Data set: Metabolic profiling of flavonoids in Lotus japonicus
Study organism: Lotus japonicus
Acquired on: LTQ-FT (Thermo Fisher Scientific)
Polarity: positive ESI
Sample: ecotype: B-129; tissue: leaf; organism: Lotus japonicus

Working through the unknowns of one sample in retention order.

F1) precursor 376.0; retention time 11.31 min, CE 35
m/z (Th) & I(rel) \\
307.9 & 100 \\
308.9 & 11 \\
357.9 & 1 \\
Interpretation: Tentative composition C15H17Cl3N3O2+. This scan alone may not settle the call.

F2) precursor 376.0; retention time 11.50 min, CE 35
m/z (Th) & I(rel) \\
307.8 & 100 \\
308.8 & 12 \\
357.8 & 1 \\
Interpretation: Tentative composition C15H17Cl3N3O2+. This scan alone may not settle the call.

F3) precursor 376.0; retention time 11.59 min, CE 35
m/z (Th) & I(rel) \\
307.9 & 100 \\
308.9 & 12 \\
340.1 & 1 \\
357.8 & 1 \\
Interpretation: Tentative composition C15H17Cl3N3O2+. This scan alone may not settle the call.

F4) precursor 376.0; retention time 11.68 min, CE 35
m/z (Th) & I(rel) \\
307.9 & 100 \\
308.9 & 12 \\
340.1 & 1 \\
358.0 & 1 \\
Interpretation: Tentative composition C15H17Cl3N3O2+. This scan alone may not settle the call.

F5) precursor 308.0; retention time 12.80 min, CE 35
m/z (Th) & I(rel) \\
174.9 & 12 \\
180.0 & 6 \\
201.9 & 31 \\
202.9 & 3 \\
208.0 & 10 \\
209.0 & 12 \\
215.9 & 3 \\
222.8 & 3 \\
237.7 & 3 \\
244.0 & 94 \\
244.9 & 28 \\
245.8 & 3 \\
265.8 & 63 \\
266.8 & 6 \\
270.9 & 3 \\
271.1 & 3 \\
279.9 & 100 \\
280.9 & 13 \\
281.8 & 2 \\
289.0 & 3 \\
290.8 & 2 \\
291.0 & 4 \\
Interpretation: Tentative composition C13H8Cl2N3O2+. May be an in-source fragment.

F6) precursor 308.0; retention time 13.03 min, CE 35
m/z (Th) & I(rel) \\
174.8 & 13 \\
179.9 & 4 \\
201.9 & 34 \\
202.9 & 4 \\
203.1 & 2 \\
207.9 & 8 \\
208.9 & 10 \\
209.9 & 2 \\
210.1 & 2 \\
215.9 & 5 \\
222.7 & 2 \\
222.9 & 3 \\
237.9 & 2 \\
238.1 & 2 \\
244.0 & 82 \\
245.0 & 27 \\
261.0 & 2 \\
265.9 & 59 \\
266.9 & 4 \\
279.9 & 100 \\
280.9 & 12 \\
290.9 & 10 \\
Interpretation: Tentative composition C13H8Cl2N3O2+. May be an in-source fragment.

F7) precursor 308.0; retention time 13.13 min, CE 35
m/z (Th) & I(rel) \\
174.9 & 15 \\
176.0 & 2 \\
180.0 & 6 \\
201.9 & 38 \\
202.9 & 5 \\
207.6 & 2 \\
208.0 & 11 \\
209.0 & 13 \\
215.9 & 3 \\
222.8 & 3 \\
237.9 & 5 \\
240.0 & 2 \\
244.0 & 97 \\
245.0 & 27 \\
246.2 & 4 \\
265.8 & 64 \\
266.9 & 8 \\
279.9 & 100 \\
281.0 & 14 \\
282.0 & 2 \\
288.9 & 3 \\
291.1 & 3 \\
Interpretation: Tentative composition C13H8Cl2N3O2+. May be an in-source fragment.

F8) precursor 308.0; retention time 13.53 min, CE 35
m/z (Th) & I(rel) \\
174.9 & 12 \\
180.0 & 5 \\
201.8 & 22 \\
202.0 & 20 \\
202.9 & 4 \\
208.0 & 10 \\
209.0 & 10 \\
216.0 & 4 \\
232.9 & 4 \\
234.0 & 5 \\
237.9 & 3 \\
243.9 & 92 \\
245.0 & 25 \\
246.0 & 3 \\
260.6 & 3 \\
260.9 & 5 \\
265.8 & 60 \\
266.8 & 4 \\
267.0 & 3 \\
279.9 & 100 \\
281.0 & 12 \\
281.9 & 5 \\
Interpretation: Tentative composition C13H8Cl2N3O2+. May be an in-source fragment.

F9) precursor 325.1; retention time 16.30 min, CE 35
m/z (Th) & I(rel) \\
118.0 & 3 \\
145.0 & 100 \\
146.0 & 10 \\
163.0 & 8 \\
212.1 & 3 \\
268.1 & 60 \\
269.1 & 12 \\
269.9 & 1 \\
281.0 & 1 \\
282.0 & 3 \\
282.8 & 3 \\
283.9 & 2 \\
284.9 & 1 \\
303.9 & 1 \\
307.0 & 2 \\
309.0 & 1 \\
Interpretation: Tentative composition C15H21N2O6+. This spectrum alone may not be enough to confirm it.

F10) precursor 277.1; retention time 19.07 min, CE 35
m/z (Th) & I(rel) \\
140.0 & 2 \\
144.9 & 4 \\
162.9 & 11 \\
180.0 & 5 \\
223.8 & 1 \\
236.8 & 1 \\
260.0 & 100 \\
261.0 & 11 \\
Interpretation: Composition C11H21N2O6+; not identified further. This scan alone may not settle the call.

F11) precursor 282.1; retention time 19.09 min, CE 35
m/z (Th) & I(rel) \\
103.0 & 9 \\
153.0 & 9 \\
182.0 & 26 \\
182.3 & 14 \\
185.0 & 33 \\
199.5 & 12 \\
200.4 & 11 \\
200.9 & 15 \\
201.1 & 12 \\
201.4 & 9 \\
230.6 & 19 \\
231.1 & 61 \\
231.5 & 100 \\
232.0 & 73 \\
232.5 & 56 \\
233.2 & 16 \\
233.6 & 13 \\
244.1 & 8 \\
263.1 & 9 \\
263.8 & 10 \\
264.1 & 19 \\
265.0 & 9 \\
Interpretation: Composition C11H17NNaO6+; not identified further. Another ion of the same compound would help confirm this.

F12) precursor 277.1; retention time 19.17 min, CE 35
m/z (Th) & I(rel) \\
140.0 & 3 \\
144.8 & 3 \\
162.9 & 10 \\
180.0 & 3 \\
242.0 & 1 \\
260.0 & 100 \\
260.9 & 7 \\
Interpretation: Composition C11H21N2O6+; not identified further. This scan alone may not settle the call.

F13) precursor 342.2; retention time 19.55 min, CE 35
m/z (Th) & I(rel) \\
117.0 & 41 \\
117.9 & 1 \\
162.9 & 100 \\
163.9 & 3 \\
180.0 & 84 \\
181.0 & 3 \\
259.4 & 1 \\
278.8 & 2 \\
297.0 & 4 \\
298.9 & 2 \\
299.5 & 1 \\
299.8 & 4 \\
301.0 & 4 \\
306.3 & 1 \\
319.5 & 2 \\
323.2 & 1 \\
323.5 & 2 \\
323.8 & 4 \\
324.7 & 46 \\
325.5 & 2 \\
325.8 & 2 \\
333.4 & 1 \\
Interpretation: Tentative composition C13H28NO9+. This spectrum alone may not be enough to confirm it.

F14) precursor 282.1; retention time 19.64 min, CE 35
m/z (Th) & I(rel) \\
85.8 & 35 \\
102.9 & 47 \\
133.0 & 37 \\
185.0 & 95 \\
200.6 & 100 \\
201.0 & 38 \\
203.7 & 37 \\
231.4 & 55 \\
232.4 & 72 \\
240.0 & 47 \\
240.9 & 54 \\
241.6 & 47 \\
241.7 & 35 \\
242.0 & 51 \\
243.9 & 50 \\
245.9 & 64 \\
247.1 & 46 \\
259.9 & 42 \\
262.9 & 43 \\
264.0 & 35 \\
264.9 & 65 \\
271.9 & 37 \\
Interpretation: Composition C11H17NNaO6+; not identified further. Another ion of the same compound would help confirm this.

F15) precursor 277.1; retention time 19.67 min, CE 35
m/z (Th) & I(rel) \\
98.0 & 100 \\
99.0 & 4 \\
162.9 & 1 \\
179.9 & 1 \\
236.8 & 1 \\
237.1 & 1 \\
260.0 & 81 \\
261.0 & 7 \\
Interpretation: Composition C11H21N2O6+; not identified further. This scan alone may not settle the call.

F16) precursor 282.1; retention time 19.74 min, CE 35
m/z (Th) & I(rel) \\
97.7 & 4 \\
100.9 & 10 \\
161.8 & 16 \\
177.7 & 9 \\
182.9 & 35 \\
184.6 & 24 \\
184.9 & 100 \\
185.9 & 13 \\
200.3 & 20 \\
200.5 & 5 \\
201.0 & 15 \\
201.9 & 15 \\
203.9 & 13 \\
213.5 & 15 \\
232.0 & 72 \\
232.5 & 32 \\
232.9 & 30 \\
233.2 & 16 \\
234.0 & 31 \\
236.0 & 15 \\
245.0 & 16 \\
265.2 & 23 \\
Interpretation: Composition C11H17NNaO6+; not identified further. Another ion of the same compound would help confirm this.

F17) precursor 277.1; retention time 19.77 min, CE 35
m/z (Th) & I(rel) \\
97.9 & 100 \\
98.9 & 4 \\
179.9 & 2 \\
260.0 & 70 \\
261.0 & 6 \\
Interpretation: Composition C11H21N2O6+; not identified further. This scan alone may not settle the call.

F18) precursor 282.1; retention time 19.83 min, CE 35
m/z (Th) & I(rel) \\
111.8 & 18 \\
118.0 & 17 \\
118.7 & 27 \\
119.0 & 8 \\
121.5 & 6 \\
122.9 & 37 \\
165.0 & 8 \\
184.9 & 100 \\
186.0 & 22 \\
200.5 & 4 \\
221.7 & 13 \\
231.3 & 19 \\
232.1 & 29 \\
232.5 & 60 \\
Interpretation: Composition C11H17NNaO6+; not identified further. Another ion of the same compound would help confirm this.

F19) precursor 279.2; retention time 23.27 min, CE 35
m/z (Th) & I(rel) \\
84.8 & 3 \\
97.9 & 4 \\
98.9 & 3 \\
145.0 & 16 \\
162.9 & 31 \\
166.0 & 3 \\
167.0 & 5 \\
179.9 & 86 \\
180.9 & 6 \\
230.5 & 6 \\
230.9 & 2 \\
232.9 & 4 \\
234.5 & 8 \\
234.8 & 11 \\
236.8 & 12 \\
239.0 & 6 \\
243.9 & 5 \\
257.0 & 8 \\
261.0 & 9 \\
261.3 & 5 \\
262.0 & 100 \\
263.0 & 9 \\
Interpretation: Tentative composition C11H23N2O6+. This spectrum alone may not be enough to confirm it.

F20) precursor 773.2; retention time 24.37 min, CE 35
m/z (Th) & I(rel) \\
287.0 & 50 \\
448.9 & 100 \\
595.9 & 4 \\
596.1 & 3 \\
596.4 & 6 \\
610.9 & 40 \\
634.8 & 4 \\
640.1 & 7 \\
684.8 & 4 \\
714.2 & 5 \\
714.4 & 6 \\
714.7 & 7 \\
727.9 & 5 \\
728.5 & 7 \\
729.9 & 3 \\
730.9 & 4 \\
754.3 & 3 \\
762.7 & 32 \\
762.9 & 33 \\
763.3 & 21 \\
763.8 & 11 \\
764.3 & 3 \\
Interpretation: Composition C33H41O21+; not identified further. This scan alone may not settle the call.

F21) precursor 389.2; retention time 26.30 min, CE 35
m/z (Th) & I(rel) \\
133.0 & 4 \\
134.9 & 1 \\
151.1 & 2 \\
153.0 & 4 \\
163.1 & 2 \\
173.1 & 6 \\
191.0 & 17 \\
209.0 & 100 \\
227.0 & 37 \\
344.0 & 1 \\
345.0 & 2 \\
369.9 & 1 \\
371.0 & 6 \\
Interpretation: Tentative composition C19H33O8+. This spectrum alone may not be enough to confirm it.

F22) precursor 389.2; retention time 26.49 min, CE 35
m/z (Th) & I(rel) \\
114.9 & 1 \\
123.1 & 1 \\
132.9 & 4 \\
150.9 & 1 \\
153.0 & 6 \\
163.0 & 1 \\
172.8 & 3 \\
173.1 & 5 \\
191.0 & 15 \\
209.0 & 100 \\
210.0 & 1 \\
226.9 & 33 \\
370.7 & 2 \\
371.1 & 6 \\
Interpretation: Tentative composition C19H33O8+. This spectrum alone may not be enough to confirm it.
